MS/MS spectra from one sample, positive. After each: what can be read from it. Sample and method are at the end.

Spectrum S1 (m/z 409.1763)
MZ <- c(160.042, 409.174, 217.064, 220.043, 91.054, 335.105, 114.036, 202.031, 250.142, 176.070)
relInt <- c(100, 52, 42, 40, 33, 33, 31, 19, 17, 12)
ion <- c("C6H10NO2S+", "C20H29N2O5S+ (precursor)", NA, NA, "C7H7+", "C16H19N2O4S+", "C5H8NS+", "C11H8NOS+", "C14H20NO3+", "C10H10NO2+")
-> Best ion formula, uncertain: C20H29N2O5S+. Estimated probability 0.54. It comes off at 9.4 min.
Possible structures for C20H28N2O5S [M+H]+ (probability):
13% CCCCOC(=O)C(NC(=O)Cc1ccccc1)C1NC(C(=O)O)C(C)(C)S1 (in silico)
87% not listed

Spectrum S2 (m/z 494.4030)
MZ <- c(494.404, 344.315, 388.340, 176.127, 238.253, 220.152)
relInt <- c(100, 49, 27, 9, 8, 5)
ion <- c("C26H56NO7+ (precursor)", "C20H42NO3+", "C22H46NO4+", "C8H18NO3+", NA, "C10H22NO4+")
-> Best ion formula, uncertain: C26H56NO7+. Estimated probability 0.64. It comes off at 9.4 min.
Possible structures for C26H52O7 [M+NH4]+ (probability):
11% CCCCCCCCCCCCCCCCOCC(COC1CC(O)C(O)C(CO)O1)OC
89% not listed

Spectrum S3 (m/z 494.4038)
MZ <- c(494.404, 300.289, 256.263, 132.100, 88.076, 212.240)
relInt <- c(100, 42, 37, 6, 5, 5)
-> The ion is C26H56NO7+. This scan alone may not settle the call. It comes off at 9.5 min.

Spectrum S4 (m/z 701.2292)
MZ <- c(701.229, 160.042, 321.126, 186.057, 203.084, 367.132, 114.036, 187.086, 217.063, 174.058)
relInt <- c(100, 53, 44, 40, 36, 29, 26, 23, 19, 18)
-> Unknown. It comes off at 9.5 min.

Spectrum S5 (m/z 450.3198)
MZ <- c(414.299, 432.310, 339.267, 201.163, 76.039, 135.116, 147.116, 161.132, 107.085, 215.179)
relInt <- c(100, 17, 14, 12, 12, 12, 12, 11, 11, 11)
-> The ion is C26H44NO5+. It comes off at 9.5 min.

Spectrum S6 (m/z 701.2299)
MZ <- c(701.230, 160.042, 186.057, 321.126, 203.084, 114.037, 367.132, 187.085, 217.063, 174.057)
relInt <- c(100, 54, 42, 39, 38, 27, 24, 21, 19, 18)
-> Unassigned. It comes off at 9.5 min.

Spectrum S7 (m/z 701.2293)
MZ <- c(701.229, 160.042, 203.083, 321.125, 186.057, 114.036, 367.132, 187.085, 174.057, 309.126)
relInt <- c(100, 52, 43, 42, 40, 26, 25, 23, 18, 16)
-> Unknown. It comes off at 9.5 min.

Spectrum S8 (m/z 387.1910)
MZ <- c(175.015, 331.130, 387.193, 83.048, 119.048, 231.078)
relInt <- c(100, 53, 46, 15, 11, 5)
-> Best ion formula, uncertain: C21H27N2O5+. This scan alone may not settle the call. It comes off at 10.0 min.

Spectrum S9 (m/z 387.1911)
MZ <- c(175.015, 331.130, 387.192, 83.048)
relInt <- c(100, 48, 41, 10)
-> Best ion formula, uncertain: C21H27N2O5+. This scan alone may not settle the call. It comes off at 10.0 min.

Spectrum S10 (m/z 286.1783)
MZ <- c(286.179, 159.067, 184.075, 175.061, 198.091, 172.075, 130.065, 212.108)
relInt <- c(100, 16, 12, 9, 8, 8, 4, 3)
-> Candidate ion formulas, none certain: C18H24NO2+ (77% of fragment height). Top candidate: [M+H]+ of C18H23NO2. Under C18H24NO2+: fragments: 184.075 C12H10NO+, 172.075 C11H10NO+, 130.065 C9H8N+. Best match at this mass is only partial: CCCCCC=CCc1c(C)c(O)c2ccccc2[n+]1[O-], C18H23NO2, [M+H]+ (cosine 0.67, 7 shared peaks). It comes off at 10.1 min.

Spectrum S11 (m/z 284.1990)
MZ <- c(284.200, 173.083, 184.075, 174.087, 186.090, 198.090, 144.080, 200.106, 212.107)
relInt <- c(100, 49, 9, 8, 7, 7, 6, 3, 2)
ion <- c("C19H26NO+ (precursor)", "C11H11NO+•", "C12H10NO+", NA, "C12H12NO+", "C13H12NO+", "C10H10N+", "C13H14NO+", "C14H14NO+")
-> [M+H]+ of C19H25NO; best candidate, uncertain: 3-methyl-2-[(E)-non-2-enyl]-1H-quinolin-4-one, CCCCCCC=CCc1[nH]c2ccccc2c(=O)c1C. Estimated probability 0.62. It comes off at 11.0 min.
Possible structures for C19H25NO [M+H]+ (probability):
62% 3-methyl-2-[(E)-non-2-enyl]-1H-quinolin-4-one, CCCCCCC=CCc1[nH]c2ccccc2c(=O)c1C
6% 2-methyl-3-[(Z)-non-2-enyl]-1H-quinolin-4-one, CCCCCCC=CCc1c(C)[nH]c2ccccc2c1=O
32% not listed

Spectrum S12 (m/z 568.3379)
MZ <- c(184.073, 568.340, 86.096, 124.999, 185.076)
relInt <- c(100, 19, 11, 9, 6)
ion <- c("C5H15NO4P+", "C30H51NO7P+ (precursor)", "C5H12N+", "C2H6O4P+", NA)
-> Likely the lipid LPC 22:6 (C30H50NO7P, [M+H]+). Estimated probability 0.84. It comes off at 11.2 min.

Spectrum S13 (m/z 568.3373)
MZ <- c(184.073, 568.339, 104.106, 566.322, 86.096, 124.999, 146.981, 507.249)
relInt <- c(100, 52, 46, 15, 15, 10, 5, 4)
ion <- c("C5H15NO4P+", "C30H51NO7P+ (precursor)", "C5H14NO+", NA, "C5H12N+", "C2H6O4P+", NA, NA)
-> Tentatively the lipid LPC 22:6 (C30H50NO7P, [M+H]+). Estimated probability 0.55. It comes off at 11.3 min.

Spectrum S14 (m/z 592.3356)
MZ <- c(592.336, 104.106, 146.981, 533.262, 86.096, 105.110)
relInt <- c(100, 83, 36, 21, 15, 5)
ion <- c("C30H52NNaO7P+ (precursor)", "C5H14NO+", "C2H5NaO4P+", "C27H43NaO7P+", "C5H12N+", NA)
-> Likely the lipid LPC 22:5 (C30H52NO7P, [M+Na]+). Estimated probability 0.89. It comes off at 11.7 min.

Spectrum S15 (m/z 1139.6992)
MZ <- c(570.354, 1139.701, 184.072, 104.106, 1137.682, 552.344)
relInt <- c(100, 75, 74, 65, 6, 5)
ion <- c(NA, "C60H105N2O14P2+ (precursor)", "C5H15NO4P+", "C5H14NO+", NA, NA)
-> Best ion formula, uncertain: C60H105N2O14P2+. Estimated probability 0.73. It comes off at 11.7 min.

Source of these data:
Species: Mus musculus
Mass spectrometer: impact II
Preparation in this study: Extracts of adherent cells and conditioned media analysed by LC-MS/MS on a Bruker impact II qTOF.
Sample metadata: time: 3 h post exposure; strain: LA-4; material: conditioned medium; treatment: exposed to B. thailandensis
Project: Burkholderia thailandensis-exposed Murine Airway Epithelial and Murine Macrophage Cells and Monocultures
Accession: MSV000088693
